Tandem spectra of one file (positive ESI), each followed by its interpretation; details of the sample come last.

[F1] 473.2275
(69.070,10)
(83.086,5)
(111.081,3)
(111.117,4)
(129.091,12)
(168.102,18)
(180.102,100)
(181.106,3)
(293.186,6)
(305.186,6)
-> Fragments with one fitting formula: 129.091 C7H13O2+, 69.070 C5H9+. Retention 3.4 min.

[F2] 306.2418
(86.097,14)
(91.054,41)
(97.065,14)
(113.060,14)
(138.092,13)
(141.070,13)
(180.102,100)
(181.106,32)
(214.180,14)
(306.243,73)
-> Fragments with one fitting formula: 138.092 C8H12NO+, 113.060 C6H9O2+, 97.065 C6H9O+, 91.054 C7H7+, 86.097 C5H12N+. Possible markers: 91.054 (benzyl or tropylium). Retention 3.5 min.

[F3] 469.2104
(55.055,13) <C4H7+>
(69.070,100) <C5H9+>
(83.086,8) <C6H11+>
(97.101,27) <C7H13+>
(109.101,7) <C8H13+>
(111.117,29) <C8H15+>
(125.096,44) <C8H13O+>
(143.107,36) <C8H15O2+>
(323.079,10) <C12H19O8S+>
(345.145,62)
-> Tentative composition C20H37O10S+. This ion alone may not settle the call. Retention 3.6 min.

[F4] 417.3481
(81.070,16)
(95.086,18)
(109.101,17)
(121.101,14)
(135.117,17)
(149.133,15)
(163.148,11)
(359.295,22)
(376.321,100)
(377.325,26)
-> Ranked ion formulas (unconfirmed): C26H45N2O2+ (score 0.56, explains 82%). If right, neutral C26H44N2O2, [M+H]+. Under C26H45N2O2+: peaks explained: 376.321 C24H42NO2+, 359.295 C24H39O2+, 163.148 C12H19+, 149.133 C11H17+, 135.117 C10H15+, 121.101 C9H13+, 109.101 C8H13+, 95.086 C7H11+, 81.070 C6H9+. Retention 4.4 min.

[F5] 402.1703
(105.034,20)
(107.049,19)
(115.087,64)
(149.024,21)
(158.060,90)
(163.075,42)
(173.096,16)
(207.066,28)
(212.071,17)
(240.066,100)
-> Fragments with one fitting formula: 115.087 C5H11N2O+, 107.049 C7H7O+. Retention 4.9 min.

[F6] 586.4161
(57.070,17) <C4H9+>
(71.086,19) <C5H11+>
(85.101,30) <C6H13+>
(87.044,18) <C4H7O2+>
(89.060,57) <C4H9O2+>
(90.977,15)
(103.039,100) <C4H7O3+>
(133.086,19) <C6H13O3+>
(147.065,13) <C6H11O4+>
(177.112,10) <C8H17O4+>
-> [M+NH4]+ of C28H56O11; a weak lead is CCCCCCCCCCOCCOCCOCCOCCOCCOCCOCCOCCOCC(=O)O or something close to it. Likely class: Carboxylic acids and derivatives. Retention 5.4 min.
Ranked candidates for C28H56O11 [M+NH4]+: CCCCCCCCCCOCCOCCOCCOCCOCCOCCOCCOCCOCC(=O)O, p=67%; other, p=33%

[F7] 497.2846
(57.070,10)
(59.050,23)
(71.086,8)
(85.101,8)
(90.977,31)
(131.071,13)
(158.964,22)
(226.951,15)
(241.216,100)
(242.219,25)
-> Fragments with one fitting formula: 131.071 C6H11O3+, 85.101 C6H13+, 71.086 C5H11+, 59.050 C3H7O+, 57.070 C4H9+. Retention 5.8 min.

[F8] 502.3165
(57.070,15) <C4H9+>
(71.086,33) <C5H11+>
(85.101,12) <C6H13+>
(89.060,100)
(121.065,37) <C8H9O+>
(133.086,36)
(133.102,22) <C10H13+>
(165.091,31) <C10H13O2+>
(291.232,18) <C19H31O2+>
(359.207,18)
-> [M+NH4]+ of C29H40O6; a weak lead is CCCc1ccc(C2OC(C(O)CO)C3OC(c4ccc(CCC)cc4)OC(CCC)C3O2)cc1 or something close to it. Retention 5.9 min.
Ranked candidates for C29H40O6 [M+NH4]+: CCCc1ccc(C2OC(C(O)CO)C3OC(c4ccc(CCC)cc4)OC(CCC)C3O2)cc1, p=23%; other, p=77%

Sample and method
Species: Homo sapiens
MS platform: Q Exactive
Study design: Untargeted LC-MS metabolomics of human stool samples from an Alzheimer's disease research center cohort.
Material: stool
Title: U19 Stanford ADRC Samples
Accession: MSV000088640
